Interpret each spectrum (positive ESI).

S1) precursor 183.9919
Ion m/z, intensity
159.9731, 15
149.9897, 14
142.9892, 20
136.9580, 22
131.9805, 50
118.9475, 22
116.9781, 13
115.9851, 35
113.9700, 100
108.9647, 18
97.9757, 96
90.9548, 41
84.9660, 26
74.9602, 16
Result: Reads as inorganic or metal-containing ion. Estimated probability 0.80. tR 10.4 min.

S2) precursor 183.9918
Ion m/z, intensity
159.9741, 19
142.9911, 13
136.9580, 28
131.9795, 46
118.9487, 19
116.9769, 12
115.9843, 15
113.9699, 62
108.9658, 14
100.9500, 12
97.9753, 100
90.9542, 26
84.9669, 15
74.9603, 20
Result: Reads as inorganic or metal-containing ion. Estimated probability 0.80. tR 10.4 min.

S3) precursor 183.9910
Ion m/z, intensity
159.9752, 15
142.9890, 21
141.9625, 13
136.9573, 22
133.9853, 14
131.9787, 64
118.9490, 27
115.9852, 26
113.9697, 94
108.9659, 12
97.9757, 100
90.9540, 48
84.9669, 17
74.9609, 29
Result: Reads as inorganic or metal-containing ion. Estimated probability 0.80. tR 10.4 min.

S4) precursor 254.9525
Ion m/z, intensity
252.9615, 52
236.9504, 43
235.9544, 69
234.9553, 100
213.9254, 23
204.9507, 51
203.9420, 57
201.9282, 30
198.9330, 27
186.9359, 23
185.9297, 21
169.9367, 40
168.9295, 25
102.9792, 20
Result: Reads as inorganic or metal-containing ion. This scan alone may not settle the call. Estimated probability 0.78. tR 10.5 min.

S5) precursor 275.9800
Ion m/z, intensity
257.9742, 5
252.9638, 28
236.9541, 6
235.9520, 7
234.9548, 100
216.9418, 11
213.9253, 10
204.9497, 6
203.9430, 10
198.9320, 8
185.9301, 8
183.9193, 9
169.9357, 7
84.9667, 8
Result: Reads as inorganic or metal-containing ion. Estimated probability 0.80. tR 10.4 min.

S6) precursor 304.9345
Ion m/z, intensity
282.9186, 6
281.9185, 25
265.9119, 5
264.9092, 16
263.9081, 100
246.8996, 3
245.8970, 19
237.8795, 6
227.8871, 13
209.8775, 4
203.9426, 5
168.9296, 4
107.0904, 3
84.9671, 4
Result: Reads as inorganic or metal-containing ion. Estimated probability 0.80. tR 10.4 min.

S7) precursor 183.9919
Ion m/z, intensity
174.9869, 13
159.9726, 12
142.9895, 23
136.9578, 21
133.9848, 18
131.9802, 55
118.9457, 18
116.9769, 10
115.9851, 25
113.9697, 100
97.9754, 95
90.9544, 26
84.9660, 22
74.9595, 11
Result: Reads as inorganic or metal-containing ion. Estimated probability 0.80. tR 10.5 min.

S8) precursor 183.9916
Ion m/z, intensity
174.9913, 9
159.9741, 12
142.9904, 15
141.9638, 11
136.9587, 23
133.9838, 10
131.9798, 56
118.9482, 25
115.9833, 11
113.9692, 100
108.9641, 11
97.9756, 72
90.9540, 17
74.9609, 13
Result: Reads as inorganic or metal-containing ion. Estimated probability 0.80. tR 10.5 min.

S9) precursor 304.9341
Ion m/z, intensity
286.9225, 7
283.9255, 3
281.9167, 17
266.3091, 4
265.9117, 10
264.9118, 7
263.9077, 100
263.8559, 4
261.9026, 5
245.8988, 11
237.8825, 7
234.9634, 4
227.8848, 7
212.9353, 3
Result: Reads as inorganic or metal-containing ion. Estimated probability 0.80. tR 10.5 min.

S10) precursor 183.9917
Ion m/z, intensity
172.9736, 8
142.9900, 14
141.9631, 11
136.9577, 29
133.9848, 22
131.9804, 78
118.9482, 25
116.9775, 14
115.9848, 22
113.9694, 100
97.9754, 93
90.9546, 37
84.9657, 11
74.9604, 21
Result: Reads as inorganic or metal-containing ion. Estimated probability 0.80. tR 10.4 min.

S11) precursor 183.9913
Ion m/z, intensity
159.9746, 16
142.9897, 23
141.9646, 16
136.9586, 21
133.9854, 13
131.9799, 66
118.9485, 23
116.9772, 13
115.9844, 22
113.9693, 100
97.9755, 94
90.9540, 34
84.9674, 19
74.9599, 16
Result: Reads as inorganic or metal-containing ion. Estimated probability 0.80. tR 10.5 min.

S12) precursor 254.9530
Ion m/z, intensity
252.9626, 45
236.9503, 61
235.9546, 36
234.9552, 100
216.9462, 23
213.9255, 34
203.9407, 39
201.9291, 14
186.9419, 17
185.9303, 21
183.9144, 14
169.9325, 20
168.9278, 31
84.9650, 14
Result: Reads as inorganic or metal-containing ion. This scan alone may not settle the call. Estimated probability 0.78. tR 10.5 min.

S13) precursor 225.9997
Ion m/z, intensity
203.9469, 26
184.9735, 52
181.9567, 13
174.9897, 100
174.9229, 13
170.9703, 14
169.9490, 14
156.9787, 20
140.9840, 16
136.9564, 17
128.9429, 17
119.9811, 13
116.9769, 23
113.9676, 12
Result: Candidate ion formulas, none certain: C9H8NO2S2+ (39% of fragment height). tR 10.4 min.

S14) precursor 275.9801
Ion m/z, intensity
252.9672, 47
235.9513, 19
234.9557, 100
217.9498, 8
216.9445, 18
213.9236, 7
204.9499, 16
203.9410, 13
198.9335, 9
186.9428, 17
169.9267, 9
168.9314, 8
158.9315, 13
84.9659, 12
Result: Reads as inorganic or metal-containing ion. This scan alone may not settle the call. Estimated probability 0.78. tR 10.5 min.

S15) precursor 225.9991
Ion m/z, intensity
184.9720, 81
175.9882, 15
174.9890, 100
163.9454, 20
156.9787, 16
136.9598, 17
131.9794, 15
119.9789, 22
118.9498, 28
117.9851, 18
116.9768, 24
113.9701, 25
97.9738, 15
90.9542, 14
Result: Candidate ion formulas, none certain: C9H8NO2S2+ (47% of fragment height). tR 10.5 min.

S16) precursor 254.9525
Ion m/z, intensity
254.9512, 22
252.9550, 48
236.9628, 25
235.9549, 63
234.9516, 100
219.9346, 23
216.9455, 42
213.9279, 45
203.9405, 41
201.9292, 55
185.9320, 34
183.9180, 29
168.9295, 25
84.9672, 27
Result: Reads as inorganic or metal-containing ion. This scan alone may not settle the call. Estimated probability 0.78. tR 10.4 min.

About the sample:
Source: Mus musculus
MS platform: impact
Preparation in this study: Tissue homogenized in 50% methanol (aqueous) then 3:1 dichloromethane:methanol (organic); UHPLC C8 column, water/acetonitrile with 0.1% formic acid; Bruker Maxis Impact HD QTOF, positive mode, data-dependent MS/MS.
Study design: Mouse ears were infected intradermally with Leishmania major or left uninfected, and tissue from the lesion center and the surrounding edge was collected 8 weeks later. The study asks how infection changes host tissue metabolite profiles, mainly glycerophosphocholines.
Material: ear tissue, lesion-adjacent edge or matched edge
Treatment: uninfected control
Extract: organic (dichloromethane:methanol 3:1)
Time: 8 weeks post-infection
Project: Leishmania major ear infection Apr 2017
Keywords: cutaneous leishmaniasis, ear
